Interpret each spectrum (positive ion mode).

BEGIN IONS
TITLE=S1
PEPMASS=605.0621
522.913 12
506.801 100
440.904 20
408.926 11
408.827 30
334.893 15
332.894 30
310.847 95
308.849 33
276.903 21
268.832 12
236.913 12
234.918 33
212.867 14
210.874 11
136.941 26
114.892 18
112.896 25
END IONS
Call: Likely inorganic or metal-containing ion. Eluted at 0.4 min.

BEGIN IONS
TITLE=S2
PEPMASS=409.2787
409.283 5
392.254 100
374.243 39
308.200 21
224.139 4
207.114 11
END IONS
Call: Ion formula probably C21H37N4O4+. Eluted at 0.8 min.
Structure candidates for C21H33N3O4 [M+NH4]+, most likely first: CC(C)(C)C(=O)Nc1cc(NC(=O)C(C)(C)C)c(O)c(NC(=O)C(C)(C)C)c1 (in silico), p=17%; something else, p=83%
Fragment ions: 409.283 C21H37N4O4+ precursor; 392.254 C21H34N3O4+ (loss of NH3); 374.243 C21H32N3O3+ (loss of H2O + NH3); 308.200 C19H24N4+•

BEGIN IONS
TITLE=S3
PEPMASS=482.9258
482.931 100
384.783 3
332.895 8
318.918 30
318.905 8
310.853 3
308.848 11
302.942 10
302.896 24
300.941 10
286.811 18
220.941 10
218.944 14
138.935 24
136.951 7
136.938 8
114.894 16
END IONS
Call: Likely inorganic or metal-containing ion. Eluted at 0.4 min.

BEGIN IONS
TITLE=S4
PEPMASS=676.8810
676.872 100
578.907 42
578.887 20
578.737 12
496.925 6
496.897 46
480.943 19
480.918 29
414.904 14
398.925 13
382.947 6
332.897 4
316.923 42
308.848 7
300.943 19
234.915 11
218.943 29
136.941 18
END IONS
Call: Likely inorganic or metal-containing ion. Eluted at 0.4 min.

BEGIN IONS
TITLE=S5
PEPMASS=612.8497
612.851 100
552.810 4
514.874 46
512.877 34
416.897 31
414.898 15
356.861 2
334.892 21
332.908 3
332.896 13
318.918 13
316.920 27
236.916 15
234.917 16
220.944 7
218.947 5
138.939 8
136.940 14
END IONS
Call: Likely inorganic or metal-containing ion. Eluted at 0.4 min.

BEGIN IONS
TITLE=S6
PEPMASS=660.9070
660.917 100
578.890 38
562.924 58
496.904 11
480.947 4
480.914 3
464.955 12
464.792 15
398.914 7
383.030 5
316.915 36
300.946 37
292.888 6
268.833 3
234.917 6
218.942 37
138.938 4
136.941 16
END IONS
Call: Likely inorganic or metal-containing ion. Eluted at 0.4 min.

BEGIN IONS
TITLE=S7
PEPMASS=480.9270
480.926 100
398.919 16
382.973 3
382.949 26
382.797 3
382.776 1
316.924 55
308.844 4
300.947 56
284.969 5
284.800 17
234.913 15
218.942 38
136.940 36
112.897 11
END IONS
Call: Likely inorganic or metal-containing ion. Eluted at 0.4 min.

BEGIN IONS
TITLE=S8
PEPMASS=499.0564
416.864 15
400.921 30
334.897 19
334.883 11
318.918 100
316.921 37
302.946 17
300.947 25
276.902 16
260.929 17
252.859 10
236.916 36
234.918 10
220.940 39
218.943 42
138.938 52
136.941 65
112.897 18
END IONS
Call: Likely inorganic or metal-containing ion. Eluted at 0.4 min.

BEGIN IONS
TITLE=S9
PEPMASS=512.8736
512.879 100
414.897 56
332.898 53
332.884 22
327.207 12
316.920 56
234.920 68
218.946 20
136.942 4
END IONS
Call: Likely inorganic or metal-containing ion. Eluted at 0.4 min.

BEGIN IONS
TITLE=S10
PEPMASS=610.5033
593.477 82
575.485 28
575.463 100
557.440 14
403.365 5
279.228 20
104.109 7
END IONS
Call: Ion formula probably C36H68NO6+. Eluted at 2.3 min.

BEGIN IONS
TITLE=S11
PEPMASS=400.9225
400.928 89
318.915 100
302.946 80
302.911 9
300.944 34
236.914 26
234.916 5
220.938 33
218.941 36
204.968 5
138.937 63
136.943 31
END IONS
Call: Likely inorganic or metal-containing ion. Eluted at 0.4 min.

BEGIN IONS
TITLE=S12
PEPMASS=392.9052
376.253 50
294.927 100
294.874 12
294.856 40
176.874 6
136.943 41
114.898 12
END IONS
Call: Likely inorganic or metal-containing ion. Eluted at 0.4 min.

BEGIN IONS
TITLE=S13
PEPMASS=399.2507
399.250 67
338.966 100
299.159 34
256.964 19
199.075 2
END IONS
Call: Ion formula probably C18H40O7P+. Much of the strong signal is not assigned to this ion. Eluted at 1.2 min.

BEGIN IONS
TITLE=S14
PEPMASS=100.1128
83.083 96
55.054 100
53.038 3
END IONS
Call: Precursor loses C2H7N to 55.054. By mass alone: 55.054 C4H7+. Eluted at 0.1 min.

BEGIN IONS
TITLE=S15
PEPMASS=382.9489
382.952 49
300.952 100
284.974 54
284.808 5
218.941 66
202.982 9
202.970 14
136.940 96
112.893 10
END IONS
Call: Likely inorganic or metal-containing ion. Eluted at 0.4 min.

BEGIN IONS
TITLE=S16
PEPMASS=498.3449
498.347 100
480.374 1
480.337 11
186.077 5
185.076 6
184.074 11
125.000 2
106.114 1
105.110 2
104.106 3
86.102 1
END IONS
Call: Precursor loses H2O to 480.337. By mass alone: 104.106 C5H14NO+. Eluted at 1.6 min.

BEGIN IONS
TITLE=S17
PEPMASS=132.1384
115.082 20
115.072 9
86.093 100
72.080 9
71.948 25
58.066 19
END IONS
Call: By mass alone: 72.080 C4H10N+, 58.066 C3H8N+. Eluted at 0.1 min.

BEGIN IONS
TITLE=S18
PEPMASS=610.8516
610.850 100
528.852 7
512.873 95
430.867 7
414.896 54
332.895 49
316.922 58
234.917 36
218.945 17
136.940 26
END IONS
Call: Likely inorganic or metal-containing ion. Eluted at 0.4 min.

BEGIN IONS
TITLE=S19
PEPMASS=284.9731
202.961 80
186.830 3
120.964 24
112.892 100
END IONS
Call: Likely inorganic or metal-containing ion. Eluted at 0.4 min.

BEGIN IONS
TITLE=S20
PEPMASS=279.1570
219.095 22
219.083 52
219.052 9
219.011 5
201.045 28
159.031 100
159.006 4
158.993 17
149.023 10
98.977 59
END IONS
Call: Reads as calcium adduct ion (CaC10H27N2O4+). Eluted at 2.1 min.

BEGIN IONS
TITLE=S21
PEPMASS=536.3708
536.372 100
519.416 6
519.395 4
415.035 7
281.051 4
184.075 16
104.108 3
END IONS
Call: Likely the lipid LPC 19:1 (C27H54NO7P, [M+H]+). Eluted at 2.1 min.

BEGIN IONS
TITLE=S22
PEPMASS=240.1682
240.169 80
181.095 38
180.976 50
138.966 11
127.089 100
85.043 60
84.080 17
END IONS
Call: Precursor loses C3H9N to 181.095. By mass alone: 84.080 C5H10N+. Eluted at 0.2 min.

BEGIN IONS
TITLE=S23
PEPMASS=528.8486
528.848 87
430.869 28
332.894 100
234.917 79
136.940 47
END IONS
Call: Likely inorganic or metal-containing ion. Eluted at 0.4 min.

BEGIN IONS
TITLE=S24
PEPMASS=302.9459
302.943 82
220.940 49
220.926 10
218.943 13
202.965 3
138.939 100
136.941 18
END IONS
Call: Likely inorganic or metal-containing ion. Eluted at 0.4 min.

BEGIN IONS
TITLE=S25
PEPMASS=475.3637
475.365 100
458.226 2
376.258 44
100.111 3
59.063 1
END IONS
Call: By mass alone: 100.111 C6H14N+. Formula candidates: C27H47N4O3+ (score 0.46, explains 71%). Eluted at 0.7 min.

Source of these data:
Method: positive mode
Run type: pooled QC
Data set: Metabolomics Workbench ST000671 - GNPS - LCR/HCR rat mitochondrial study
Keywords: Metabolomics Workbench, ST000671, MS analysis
